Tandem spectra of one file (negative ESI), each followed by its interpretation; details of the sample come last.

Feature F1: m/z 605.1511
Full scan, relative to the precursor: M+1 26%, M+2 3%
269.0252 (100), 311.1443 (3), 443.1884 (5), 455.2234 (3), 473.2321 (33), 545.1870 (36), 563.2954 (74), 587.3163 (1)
Tentative composition C28H29O15-. This scan alone may not settle the call. Much of the strong signal is not assigned to this ion. tR 71.4 min. Collision energy 35.

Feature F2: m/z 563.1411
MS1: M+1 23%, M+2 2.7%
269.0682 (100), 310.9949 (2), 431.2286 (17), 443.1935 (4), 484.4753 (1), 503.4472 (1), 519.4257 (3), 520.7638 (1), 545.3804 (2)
Ion formula C26H27O14-; adduct and structure open. This scan alone may not settle the call. tR 71.4 min. Collision energy 35.

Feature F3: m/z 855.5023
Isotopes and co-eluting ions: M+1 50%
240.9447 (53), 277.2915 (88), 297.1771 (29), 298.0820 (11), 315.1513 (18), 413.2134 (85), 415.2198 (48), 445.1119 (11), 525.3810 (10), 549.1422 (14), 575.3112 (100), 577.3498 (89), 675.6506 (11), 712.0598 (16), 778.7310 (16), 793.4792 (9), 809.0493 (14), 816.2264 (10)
Tentative composition C45H76O13P-. tR 71.2 min. Collision energy 35.

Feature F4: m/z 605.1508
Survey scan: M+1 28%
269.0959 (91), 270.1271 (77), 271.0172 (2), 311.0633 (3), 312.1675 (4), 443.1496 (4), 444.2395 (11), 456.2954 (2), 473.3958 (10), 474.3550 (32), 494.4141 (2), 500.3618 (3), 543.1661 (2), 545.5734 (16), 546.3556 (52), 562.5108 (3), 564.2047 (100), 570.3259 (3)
Tentative composition C28H29O15-. Much of the strong signal is not assigned to this ion. tR 71.5 min. Collision energy 35.

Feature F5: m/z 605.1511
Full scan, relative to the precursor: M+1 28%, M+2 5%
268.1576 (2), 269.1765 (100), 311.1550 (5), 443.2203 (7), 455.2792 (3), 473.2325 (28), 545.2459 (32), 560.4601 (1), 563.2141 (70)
Tentative composition C28H29O15-. Much of the strong signal is not assigned to this ion. tR 71.3 min. Collision energy 35.

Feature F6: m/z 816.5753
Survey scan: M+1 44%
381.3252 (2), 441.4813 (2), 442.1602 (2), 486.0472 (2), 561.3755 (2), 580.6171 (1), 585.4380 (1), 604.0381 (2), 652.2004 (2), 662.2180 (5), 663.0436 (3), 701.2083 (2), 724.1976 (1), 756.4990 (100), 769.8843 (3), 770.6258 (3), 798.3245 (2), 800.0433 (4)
Tentative composition C44H83NO10P-. This scan alone may not settle the call. tR 71.3 min. Collision energy 35.

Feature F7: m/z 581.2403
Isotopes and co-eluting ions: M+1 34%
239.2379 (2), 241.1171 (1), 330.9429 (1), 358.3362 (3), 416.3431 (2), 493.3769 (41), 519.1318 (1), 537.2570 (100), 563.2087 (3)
Tentative composition C33H33N4O6-. This scan alone may not settle the call. tR 71.4 min. Collision energy 35.

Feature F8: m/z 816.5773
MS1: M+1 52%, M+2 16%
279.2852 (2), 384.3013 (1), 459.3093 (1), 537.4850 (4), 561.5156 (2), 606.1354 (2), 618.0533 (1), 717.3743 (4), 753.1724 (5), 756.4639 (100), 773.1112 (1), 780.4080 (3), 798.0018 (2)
Tentative composition C44H83NO10P-. Much of the strong signal is not assigned to this ion. tR 71.3 min. Collision energy 35.

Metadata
Listed for the study as a whole: Petroselinum crispum, blank sample
Acquired on: LTQ-FT (Thermo Fisher Scientific)
Sample metadata: treatment: greenhouse grown, 34S labeled; tissue: shoot; organism: Petroselinum crispum; cultivar: Paramount
Title: LC-MS analysis of parsley
Repository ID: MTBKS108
